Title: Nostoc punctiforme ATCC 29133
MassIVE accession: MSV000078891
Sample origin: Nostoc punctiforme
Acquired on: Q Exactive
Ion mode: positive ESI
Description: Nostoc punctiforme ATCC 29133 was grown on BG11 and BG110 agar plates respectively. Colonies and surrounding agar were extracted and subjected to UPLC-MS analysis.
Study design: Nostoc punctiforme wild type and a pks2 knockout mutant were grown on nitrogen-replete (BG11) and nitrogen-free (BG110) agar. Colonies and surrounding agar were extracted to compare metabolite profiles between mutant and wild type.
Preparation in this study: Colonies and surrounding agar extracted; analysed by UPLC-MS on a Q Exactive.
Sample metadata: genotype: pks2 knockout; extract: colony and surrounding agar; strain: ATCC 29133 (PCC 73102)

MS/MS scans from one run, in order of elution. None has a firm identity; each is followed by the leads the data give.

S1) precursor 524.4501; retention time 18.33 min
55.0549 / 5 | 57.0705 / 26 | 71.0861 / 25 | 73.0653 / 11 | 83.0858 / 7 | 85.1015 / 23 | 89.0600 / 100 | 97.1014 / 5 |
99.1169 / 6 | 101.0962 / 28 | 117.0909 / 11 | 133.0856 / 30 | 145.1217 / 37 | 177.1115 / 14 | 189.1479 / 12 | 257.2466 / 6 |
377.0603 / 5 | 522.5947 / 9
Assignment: By mass alone: 101.0962 C6H13O+, 99.1169 C7H15+, 89.0600 C4H9O2+, 85.1015 C6H13+, 83.0858 C6H11+, 73.0653 C4H9O+, 71.0861 C5H11+, 57.0705 C4H9+, 55.0549 C4H7+.

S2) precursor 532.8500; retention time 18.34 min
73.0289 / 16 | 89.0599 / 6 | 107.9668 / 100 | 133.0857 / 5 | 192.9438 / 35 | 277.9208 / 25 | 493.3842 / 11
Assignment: Likely inorganic or metal-containing ion. Estimated probability 0.80.

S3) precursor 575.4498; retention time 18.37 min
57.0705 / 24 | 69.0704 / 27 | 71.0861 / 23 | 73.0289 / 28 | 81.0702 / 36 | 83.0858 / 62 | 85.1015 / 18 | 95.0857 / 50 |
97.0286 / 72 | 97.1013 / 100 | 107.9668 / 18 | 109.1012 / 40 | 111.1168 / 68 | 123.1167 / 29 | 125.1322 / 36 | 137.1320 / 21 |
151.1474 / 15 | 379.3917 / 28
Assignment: By mass alone: 125.1322 C9H17+, 123.1167 C9H15+, 111.1168 C8H15+, 109.1012 C8H13+, 97.1013 C7H13+, 97.0286 C5H5O2+, 95.0857 C7H11+, 85.1015 C6H13+, 83.0858 C6H11+, 81.0702 C6H9+, 73.0289 C3H5O2+, 71.0861 C5H11+, 69.0704 C5H9+, 57.0705 C4H9+.

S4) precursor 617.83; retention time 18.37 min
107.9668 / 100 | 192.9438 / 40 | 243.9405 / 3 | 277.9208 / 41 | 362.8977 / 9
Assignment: Likely inorganic or metal-containing ion. Estimated probability 0.80.

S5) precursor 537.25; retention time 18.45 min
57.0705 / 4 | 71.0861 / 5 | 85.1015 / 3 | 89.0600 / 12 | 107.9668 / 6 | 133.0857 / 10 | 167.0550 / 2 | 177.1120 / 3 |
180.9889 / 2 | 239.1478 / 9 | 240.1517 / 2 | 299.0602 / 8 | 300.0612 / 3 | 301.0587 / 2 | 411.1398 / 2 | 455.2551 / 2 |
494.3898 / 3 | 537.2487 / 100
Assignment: By mass alone: 89.0600 C4H9O2+, 85.1015 C6H13+, 71.0861 C5H11+, 57.0705 C4H9+.

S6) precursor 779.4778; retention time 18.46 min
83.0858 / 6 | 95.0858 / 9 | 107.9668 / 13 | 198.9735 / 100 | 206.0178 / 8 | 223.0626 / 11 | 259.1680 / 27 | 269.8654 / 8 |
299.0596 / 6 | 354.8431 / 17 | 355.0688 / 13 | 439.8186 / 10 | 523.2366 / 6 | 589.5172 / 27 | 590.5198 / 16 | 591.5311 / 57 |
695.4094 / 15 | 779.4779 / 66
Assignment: By mass alone: 95.0858 C7H11+, 83.0858 C6H11+.

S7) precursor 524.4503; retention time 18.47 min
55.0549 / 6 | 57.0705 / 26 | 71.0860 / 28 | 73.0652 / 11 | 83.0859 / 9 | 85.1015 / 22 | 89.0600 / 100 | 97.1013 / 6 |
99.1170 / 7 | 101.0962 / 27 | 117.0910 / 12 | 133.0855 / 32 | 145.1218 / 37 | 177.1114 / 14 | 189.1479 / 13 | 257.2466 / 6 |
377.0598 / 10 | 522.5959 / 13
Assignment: By mass alone: 101.0962 C6H13O+, 99.1170 C7H15+, 97.1013 C7H13+, 89.0600 C4H9O2+, 85.1015 C6H13+, 83.0859 C6H11+, 73.0652 C4H9O+, 71.0860 C5H11+, 57.0705 C4H9+, 55.0549 C4H7+.

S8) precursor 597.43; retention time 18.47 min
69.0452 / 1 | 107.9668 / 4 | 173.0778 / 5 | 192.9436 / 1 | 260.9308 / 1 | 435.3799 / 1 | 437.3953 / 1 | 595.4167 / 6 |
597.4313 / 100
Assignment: By mass alone: 69.0452 C3H5N2+.

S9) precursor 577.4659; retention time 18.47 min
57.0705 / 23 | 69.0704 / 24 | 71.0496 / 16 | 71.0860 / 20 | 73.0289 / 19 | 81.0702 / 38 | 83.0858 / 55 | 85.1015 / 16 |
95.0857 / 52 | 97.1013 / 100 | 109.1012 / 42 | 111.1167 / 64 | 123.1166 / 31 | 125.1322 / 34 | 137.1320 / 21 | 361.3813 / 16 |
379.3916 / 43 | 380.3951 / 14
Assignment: By mass alone: 125.1322 C9H17+, 123.1166 C9H15+, 111.1167 C8H15+, 109.1012 C8H13+, 97.1013 C7H13+, 95.0857 C7H11+, 85.1015 C6H13+, 83.0858 C6H11+, 81.0702 C6H9+, 73.0289 C3H5O2+, 71.0860 C5H11+, 71.0496 C4H7O+, 69.0704 C5H9+, 57.0705 C4H9+.

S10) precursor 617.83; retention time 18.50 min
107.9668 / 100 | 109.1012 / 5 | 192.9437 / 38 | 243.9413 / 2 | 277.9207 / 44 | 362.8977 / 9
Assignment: Likely inorganic or metal-containing ion. Estimated probability 0.80.

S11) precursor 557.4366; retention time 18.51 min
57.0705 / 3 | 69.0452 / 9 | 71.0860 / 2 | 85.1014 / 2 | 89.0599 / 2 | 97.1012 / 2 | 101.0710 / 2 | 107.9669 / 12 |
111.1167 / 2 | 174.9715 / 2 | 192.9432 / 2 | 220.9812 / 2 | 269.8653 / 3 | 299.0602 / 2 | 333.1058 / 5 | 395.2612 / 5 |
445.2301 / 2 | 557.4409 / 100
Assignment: By mass alone: 111.1167 C8H15+, 101.0710 C4H9N2O+, 97.1012 C7H13+, 89.0599 C4H9O2+, 85.1014 C6H13+, 71.0860 C5H11+, 69.0452 C3H5N2+, 57.0705 C4H9+.

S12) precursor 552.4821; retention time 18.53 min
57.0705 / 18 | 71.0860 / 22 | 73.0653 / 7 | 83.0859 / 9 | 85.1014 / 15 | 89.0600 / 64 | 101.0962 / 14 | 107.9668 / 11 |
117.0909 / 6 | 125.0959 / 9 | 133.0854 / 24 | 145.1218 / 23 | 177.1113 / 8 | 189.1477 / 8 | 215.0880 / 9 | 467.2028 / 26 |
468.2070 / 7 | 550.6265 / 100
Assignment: By mass alone: 101.0962 C6H13O+, 89.0600 C4H9O2+, 85.1014 C6H13+, 83.0859 C6H11+, 73.0653 C4H9O+, 71.0860 C5H11+, 57.0705 C4H9+.

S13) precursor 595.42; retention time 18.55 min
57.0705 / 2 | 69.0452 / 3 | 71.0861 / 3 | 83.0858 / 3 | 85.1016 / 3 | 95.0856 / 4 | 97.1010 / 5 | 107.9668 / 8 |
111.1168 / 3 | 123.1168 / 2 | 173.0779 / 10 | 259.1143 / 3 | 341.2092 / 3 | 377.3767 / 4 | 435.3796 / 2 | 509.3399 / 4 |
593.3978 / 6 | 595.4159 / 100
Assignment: By mass alone: 123.1168 C9H15+, 111.1168 C8H15+, 97.1010 C7H13+, 95.0856 C7H11+, 85.1016 C6H13+, 83.0858 C6H11+, 71.0861 C5H11+, 69.0452 C3H5N2+, 57.0705 C4H9+.

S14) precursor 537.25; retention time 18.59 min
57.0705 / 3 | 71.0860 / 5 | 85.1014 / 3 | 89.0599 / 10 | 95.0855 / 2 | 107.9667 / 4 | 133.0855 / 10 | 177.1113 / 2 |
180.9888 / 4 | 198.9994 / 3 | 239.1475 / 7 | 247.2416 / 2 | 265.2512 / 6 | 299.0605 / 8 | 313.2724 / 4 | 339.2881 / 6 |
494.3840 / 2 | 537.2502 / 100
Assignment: By mass alone: 95.0855 C7H11+, 89.0599 C4H9O2+, 85.1014 C6H13+, 71.0860 C5H11+, 57.0705 C4H9+.

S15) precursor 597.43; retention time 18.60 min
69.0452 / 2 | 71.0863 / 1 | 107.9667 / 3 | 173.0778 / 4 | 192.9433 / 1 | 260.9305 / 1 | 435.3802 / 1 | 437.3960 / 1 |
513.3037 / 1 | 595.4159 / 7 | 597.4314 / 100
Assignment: By mass alone: 71.0863 C5H11+, 69.0452 C3H5N2+.

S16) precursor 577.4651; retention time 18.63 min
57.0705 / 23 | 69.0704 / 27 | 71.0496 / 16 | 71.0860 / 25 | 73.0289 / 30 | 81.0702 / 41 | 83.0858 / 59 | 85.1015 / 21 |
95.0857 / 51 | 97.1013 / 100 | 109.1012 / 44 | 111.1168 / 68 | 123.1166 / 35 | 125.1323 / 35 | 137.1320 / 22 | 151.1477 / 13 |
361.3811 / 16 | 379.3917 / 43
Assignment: By mass alone: 125.1323 C9H17+, 123.1166 C9H15+, 111.1168 C8H15+, 109.1012 C8H13+, 97.1013 C7H13+, 95.0857 C7H11+, 85.1015 C6H13+, 83.0858 C6H11+, 81.0702 C6H9+, 73.0289 C3H5O2+, 71.0860 C5H11+, 71.0496 C4H7O+, 69.0704 C5H9+, 57.0705 C4H9+.

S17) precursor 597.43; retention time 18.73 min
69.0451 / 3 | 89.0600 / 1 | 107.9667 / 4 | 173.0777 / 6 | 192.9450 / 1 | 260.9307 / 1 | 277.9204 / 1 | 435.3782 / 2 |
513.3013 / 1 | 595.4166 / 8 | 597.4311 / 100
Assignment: By mass alone: 89.0600 C4H9O2+, 69.0451 C3H5N2+.

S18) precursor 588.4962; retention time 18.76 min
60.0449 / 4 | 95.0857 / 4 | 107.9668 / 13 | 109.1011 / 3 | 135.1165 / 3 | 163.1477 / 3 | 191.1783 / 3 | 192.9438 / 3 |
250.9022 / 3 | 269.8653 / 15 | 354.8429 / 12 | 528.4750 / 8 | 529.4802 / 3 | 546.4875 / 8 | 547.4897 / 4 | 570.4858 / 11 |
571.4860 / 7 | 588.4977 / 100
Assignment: By mass alone: 135.1165 C10H15+, 109.1011 C8H13+, 95.0857 C7H11+, 60.0449 C2H6NO+.

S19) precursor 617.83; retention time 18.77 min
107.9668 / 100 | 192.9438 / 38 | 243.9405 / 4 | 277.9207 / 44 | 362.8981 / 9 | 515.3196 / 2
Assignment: Likely inorganic or metal-containing ion. Estimated probability 0.80.

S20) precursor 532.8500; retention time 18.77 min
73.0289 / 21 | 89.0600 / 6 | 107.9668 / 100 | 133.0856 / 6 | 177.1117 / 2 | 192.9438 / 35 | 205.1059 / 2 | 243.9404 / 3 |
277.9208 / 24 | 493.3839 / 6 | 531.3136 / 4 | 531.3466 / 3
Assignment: Likely inorganic or metal-containing ion. Estimated probability 0.80.

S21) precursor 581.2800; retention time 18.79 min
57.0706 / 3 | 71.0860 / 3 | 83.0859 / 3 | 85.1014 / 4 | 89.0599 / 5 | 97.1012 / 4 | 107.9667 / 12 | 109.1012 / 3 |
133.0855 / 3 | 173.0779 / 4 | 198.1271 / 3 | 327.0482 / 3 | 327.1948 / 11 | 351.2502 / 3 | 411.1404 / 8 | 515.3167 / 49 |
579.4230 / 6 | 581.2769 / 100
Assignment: By mass alone: 109.1012 C8H13+, 97.1012 C7H13+, 89.0599 C4H9O2+, 85.1014 C6H13+, 83.0859 C6H11+, 71.0860 C5H11+, 57.0706 C4H9+.

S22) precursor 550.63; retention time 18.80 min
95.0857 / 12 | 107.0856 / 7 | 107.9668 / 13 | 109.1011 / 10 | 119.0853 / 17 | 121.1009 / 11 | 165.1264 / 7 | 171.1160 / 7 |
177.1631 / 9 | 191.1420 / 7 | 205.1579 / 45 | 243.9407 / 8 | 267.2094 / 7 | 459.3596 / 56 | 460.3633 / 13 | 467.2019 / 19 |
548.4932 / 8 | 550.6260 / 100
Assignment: By mass alone: 121.1009 C9H13+, 119.0853 C9H11+, 109.1011 C8H13+, 107.0856 C8H11+, 95.0857 C7H11+.

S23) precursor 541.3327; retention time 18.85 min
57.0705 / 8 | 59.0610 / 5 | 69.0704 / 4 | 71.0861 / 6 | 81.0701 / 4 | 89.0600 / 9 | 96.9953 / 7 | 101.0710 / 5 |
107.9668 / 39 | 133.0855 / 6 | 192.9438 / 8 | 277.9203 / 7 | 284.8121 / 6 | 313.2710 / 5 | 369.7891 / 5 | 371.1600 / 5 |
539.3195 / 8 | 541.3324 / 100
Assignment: By mass alone: 101.0710 C4H9N2O+, 89.0600 C4H9O2+, 81.0701 C6H9+, 71.0861 C5H11+, 69.0704 C5H9+, 59.0610 C2H7N2+, 57.0705 C4H9+.

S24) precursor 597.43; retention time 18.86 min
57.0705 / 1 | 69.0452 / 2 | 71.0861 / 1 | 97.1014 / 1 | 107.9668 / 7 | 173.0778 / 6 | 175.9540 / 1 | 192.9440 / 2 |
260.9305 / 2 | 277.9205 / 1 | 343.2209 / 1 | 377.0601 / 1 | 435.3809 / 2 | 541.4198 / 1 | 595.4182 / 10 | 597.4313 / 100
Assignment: By mass alone: 97.1014 C7H13+, 71.0861 C5H11+, 69.0452 C3H5N2+, 57.0705 C4H9+.

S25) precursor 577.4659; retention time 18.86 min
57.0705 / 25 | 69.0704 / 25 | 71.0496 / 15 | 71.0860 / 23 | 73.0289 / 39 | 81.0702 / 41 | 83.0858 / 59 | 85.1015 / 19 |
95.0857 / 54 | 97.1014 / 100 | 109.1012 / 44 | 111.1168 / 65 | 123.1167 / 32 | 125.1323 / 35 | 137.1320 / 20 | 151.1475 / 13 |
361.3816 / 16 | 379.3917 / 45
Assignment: By mass alone: 125.1323 C9H17+, 123.1167 C9H15+, 111.1168 C8H15+, 109.1012 C8H13+, 97.1014 C7H13+, 95.0857 C7H11+, 85.1015 C6H13+, 83.0858 C6H11+, 81.0702 C6H9+, 73.0289 C3H5O2+, 71.0860 C5H11+, 71.0496 C4H7O+, 69.0704 C5H9+, 57.0705 C4H9+.
